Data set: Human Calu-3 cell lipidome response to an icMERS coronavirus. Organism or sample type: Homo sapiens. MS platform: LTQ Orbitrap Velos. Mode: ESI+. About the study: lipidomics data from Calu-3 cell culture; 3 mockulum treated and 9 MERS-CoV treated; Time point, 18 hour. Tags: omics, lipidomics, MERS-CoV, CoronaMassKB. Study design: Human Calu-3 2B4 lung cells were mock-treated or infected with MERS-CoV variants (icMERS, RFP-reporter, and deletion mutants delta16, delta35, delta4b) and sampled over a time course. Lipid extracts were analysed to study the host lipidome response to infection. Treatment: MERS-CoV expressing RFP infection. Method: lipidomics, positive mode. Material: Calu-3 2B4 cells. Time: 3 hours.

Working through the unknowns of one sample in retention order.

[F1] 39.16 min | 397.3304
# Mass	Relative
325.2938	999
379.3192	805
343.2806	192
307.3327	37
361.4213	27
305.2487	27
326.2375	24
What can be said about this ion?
The ion is C24H45O4+. A better scan would help confirm this. Some main peaks are unassigned, so the spectrum may be mixed.

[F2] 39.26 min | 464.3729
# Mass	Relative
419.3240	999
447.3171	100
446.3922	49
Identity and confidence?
Ion formula probably C28H50NO4+. Some main peaks are unassigned, so the spectrum may be mixed.

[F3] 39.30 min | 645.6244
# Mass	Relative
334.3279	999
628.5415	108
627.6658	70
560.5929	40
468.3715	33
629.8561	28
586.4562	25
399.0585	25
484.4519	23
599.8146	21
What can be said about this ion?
Ion formula probably C40H82N2NaO2+. This ion alone may not settle the call. Some main peaks are unassigned, so the spectrum may be mixed.

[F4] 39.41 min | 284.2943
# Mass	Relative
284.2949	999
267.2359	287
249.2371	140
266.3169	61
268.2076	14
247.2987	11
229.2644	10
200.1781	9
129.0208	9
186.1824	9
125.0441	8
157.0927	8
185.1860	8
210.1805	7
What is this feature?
Ion formula probably C18H38NO+.

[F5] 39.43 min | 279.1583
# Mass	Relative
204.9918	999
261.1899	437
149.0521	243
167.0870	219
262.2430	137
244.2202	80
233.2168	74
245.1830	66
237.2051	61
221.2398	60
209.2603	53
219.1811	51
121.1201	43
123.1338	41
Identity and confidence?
The ion is C16H23O4+. A better scan would help confirm this.

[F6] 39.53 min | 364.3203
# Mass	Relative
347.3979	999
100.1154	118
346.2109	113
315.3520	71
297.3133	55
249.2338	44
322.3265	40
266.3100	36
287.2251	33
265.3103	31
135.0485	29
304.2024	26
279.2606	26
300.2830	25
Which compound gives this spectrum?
Ion formula probably C23H42NO2+. Some main peaks are unassigned, so the spectrum may be mixed.

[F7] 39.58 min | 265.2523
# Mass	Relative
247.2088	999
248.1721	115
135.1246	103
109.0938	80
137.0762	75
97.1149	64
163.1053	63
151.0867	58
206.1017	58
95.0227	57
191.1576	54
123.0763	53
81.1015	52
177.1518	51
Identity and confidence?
The ion is C18H33O+. A better scan would help confirm this. Some main peaks are unassigned, so the spectrum may be mixed.

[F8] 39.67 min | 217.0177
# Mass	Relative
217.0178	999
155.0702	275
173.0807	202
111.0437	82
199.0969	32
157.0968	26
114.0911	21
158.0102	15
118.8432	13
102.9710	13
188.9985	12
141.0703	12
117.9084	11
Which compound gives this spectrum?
Small ions: 111.0437 C6H7O2+. No formula scored well. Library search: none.

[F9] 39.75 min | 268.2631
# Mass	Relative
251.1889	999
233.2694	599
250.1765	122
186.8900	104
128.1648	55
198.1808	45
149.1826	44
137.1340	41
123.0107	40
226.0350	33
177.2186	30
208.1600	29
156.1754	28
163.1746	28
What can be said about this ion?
The ion is C17H34NO+. A better scan would help confirm this. Some main peaks are unassigned, so the spectrum may be mixed.

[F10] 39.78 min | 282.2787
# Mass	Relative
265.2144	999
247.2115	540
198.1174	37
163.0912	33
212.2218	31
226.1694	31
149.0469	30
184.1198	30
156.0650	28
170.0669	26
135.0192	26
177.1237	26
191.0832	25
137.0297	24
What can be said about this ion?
Ion formula probably C18H36NO+. A better scan would help confirm this. Some main peaks are unassigned, so the spectrum may be mixed.

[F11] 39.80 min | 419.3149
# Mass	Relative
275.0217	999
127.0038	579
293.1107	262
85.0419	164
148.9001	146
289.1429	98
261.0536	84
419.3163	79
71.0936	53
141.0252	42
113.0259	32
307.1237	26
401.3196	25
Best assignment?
Ion formula probably C26H43O4+. A better scan would help confirm this. Some main peaks are unassigned, so the spectrum may be mixed.

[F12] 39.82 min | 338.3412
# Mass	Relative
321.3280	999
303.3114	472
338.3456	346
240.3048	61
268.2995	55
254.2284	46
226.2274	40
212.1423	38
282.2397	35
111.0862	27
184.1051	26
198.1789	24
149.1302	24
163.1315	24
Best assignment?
The ion is C22H44NO+. A better scan would help confirm this. Some main peaks are unassigned, so the spectrum may be mixed.

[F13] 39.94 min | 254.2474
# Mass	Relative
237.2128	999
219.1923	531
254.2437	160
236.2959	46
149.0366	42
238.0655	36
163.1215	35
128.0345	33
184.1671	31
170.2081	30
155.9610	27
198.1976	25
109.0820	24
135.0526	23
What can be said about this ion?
The ion is C16H32NO+. A better scan would help confirm this. Some main peaks are unassigned, so the spectrum may be mixed.

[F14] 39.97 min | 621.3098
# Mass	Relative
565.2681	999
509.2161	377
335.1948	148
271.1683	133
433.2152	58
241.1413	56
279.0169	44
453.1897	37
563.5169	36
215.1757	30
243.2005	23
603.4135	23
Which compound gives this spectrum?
The ion is C33H51O7P2+. A better scan would help confirm this.

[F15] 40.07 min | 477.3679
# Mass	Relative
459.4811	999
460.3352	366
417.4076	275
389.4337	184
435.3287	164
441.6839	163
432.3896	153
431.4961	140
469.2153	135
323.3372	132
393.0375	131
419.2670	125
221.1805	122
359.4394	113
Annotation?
Ion formula probably C28H49N2O4+. A better scan would help confirm this.

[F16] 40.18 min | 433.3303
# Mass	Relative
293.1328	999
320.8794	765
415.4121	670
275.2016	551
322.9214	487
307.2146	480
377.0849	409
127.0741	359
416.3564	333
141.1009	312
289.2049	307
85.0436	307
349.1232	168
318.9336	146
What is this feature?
Ion formula probably C27H45O4+. A better scan would help confirm this. Some main peaks are unassigned, so the spectrum may be mixed.

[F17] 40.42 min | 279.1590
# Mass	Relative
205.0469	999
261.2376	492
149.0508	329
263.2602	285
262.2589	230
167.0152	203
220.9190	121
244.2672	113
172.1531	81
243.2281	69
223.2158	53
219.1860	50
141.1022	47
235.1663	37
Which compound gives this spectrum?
Ion formula probably C16H23O4+. A better scan would help confirm this. Some main peaks are unassigned, so the spectrum may be mixed.

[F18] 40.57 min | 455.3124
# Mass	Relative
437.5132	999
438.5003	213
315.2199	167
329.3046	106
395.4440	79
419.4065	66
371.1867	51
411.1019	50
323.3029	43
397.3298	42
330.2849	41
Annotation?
Ion formula probably C27H44NaO4+. A better scan would help confirm this.

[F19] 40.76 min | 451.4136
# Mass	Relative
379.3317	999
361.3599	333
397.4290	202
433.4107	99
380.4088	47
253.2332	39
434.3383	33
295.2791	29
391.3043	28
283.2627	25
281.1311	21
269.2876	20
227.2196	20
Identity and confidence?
The ion is C29H55O3+. A better scan would help confirm this. Some main peaks are unassigned, so the spectrum may be mixed.

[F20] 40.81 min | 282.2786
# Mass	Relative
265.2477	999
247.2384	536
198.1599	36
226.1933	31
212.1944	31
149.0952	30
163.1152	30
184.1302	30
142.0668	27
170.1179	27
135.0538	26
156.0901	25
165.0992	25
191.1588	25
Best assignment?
The ion is C18H36NO+. Some main peaks are unassigned, so the spectrum may be mixed.

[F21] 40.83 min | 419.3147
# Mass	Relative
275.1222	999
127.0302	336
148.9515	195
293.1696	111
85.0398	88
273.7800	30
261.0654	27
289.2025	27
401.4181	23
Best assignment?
Ion formula probably C26H43O4+. A better scan would help confirm this. Some main peaks are unassigned, so the spectrum may be mixed.

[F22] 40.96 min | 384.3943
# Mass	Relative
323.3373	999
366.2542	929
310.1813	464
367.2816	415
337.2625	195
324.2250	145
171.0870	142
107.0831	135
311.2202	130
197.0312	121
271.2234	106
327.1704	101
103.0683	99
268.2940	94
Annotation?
Small ions: 171.0870 C6H11N4O2+. No formula scored well. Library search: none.

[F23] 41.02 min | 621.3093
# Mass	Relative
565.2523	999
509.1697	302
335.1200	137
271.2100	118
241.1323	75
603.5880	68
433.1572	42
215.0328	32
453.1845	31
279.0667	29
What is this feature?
The ion is C33H51O7P2+. A better scan would help confirm this.

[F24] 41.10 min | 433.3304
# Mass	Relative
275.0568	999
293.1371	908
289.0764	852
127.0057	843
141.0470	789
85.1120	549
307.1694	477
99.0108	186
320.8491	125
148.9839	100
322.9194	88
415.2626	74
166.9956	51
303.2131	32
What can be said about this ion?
Ion formula probably C27H45O4+. A better scan would help confirm this. Some main peaks are unassigned, so the spectrum may be mixed.

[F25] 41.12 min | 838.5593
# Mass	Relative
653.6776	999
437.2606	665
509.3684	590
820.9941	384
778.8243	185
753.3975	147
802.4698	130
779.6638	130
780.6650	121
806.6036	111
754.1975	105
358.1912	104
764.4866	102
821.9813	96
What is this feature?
Ion formula probably C46H81NO10P+. A better scan would help confirm this. Some main peaks are unassigned, so the spectrum may be mixed.

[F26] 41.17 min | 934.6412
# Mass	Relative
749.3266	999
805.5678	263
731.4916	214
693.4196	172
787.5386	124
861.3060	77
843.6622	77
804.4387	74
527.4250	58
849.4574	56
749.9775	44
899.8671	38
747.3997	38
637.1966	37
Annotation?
Ion formula probably C56H88NO10+. A better scan would help confirm this. Some main peaks are unassigned, so the spectrum may be mixed.

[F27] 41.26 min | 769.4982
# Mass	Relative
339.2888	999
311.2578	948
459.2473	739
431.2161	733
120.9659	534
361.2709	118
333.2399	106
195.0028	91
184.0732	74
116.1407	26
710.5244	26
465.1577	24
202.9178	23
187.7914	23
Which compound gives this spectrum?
Ion formula probably C40H75NaO10P+. Likely class: Glycerophospholipids. Confidence 0.69.
Peaks: 459.2473: C21H41NaO7P+; 431.2161: C19H37NaO7P+; 361.2709: C21H38NaO3+; 339.2888: C21H39O3+; 333.2399: C19H34NaO3+; 311.2578: C19H35O3+; 195.0028: C3H9NaO6P+

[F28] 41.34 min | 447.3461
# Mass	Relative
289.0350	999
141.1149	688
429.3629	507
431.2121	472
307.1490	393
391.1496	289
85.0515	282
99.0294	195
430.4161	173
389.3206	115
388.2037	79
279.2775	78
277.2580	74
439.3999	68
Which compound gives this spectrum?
Ion formula probably C28H47O4+. A better scan would help confirm this. Some main peaks are unassigned, so the spectrum may be mixed.

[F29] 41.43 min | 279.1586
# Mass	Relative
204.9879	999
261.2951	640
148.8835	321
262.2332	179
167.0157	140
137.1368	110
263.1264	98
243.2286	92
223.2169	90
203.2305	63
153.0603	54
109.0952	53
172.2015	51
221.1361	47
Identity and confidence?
The ion is C16H23O4+. A better scan would help confirm this. Some main peaks are unassigned, so the spectrum may be mixed.
